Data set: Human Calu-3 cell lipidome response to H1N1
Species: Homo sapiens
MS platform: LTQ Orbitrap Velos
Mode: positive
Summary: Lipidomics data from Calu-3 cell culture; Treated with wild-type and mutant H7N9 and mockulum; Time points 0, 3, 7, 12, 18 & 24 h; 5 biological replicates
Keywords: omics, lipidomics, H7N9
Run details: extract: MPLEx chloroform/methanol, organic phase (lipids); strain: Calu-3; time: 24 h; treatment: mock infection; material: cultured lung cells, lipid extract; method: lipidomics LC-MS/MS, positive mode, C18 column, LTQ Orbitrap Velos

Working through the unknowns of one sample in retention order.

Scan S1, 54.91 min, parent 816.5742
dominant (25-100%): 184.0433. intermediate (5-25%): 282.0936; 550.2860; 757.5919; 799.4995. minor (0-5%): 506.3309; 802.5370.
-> Tentative composition C44H83NO10P+. This scan alone may not settle the call. Estimated probability 0.68.

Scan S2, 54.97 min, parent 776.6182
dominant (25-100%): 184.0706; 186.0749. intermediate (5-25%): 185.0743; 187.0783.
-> Tentative composition C43H87NO8P+. This scan alone may not settle the call.

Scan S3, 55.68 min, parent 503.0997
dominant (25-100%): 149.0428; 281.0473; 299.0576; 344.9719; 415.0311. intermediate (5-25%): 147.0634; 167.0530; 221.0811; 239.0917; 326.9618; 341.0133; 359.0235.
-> Likely siloxane background ion. Estimated probability 0.95.

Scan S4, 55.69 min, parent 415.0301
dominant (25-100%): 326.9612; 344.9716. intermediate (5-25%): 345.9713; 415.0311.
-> Likely inorganic or metal-containing ion. Estimated probability 0.80.

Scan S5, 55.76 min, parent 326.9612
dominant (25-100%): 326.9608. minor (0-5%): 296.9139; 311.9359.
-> Likely inorganic or metal-containing ion. This scan alone may not settle the call. Estimated probability 0.78.

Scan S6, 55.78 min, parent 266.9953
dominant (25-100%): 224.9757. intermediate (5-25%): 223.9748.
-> Likely inorganic or metal-containing ion. This scan alone may not settle the call. Estimated probability 0.78.

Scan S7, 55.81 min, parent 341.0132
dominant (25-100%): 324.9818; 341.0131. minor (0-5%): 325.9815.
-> Formula candidates: C13H14BrN2O4+ 0.09.

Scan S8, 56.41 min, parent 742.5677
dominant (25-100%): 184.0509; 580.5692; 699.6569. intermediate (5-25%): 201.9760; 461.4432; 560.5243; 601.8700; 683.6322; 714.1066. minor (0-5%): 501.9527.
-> Tentative composition C40H82NNaO7P+. This scan alone may not settle the call.

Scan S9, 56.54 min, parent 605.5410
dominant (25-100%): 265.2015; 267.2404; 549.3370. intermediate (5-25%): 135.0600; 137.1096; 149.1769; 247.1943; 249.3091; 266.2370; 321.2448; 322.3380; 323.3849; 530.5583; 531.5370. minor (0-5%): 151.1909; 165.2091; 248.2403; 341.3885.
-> Tentative composition C39H71O4+. The selected precursor is its M+2 isotope peak.

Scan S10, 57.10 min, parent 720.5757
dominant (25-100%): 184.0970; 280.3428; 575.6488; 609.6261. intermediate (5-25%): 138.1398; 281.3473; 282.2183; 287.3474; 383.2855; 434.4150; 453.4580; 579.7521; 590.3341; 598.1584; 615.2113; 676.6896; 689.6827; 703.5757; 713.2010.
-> Tentative composition C43H78NO7+. This scan alone may not settle the call. Much of the strong signal is not assigned to this ion.

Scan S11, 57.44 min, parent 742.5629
dominant (25-100%): 146.9795 [C3HNO6+•]; 537.5157; 683.4879 [C40H68NaO7+ loss of C3H9N]. intermediate (5-25%): 184.0706; 559.4965; 742.5621 [precursor].
-> Tentative composition C43H77NNaO7+. Another ion of the same compound would help confirm this. Estimated probability 0.62.

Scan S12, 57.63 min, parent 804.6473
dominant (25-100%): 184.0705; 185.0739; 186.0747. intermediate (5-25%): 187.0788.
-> Composition C45H91NO8P+; not identified further.

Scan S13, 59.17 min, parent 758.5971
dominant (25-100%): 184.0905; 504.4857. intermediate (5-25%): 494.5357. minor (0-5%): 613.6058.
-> Composition C43H83NO7P+; not identified further. The selected precursor is its M+2 isotope peak.

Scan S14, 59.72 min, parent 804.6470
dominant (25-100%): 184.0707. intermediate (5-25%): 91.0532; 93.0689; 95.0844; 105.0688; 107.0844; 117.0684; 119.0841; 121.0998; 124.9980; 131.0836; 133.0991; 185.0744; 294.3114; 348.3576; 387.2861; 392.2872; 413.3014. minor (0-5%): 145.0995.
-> Tentative composition C45H91NO8P+. This scan alone may not settle the call.

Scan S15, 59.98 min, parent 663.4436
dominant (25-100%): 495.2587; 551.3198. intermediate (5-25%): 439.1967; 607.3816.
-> Losses from the precursor: C4H8 to 607.3816. Formula candidates: C38H63O9+ 0.11.

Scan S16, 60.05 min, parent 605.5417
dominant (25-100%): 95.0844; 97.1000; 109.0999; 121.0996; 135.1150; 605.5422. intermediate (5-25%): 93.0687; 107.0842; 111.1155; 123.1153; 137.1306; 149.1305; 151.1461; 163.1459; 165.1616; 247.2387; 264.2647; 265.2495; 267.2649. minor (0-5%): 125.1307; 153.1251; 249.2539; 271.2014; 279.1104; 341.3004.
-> Tentative composition C39H71O4+. The selected precursor is its M+2 isotope peak.

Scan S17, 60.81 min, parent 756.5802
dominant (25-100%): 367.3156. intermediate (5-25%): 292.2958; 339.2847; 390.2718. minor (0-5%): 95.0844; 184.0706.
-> Tentative composition C43H81NO7P+. The selected precursor is its M+2 isotope peak.

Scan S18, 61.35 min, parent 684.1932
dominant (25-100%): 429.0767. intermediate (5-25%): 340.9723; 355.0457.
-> Likely siloxane background ion. This scan alone may not settle the call. Estimated probability 0.93.

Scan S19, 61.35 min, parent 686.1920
dominant (25-100%): 149.0428; 221.0811 [C12H13O4+]; 225.0397 [C10H9O6+]; 239.0914 [C12H15O5+]; 341.0131 [C13H9O11+]; 342.0132 [C5H12NO16+]; 343.0109; 355.0652 [C15H15O10+]; 356.0657 [C7H18NO15+]; 357.0630 [C21H11NO5+•]; 359.0232 [C13H11O12+]; 360.0234; 361.0213; 429.0822 [C21H17O10+]; 430.0831 [C13H20NO15+]; 431.0806 [C17H19O13+]. intermediate (5-25%): 222.0816; 223.0763 [C15H11O2+]; 227.0362; 241.0884 [C18H11N+•]; 281.0470; 283.0443 [C12H11O8+]; 285.0057; 287.0024 [C10H7O10+]; 299.0579; 301.0547 [C12H13O9+]; 402.9775 [C13H7O15+]; 476.9947.
-> Tentative composition C29H36NO18+. Estimated probability 0.50.
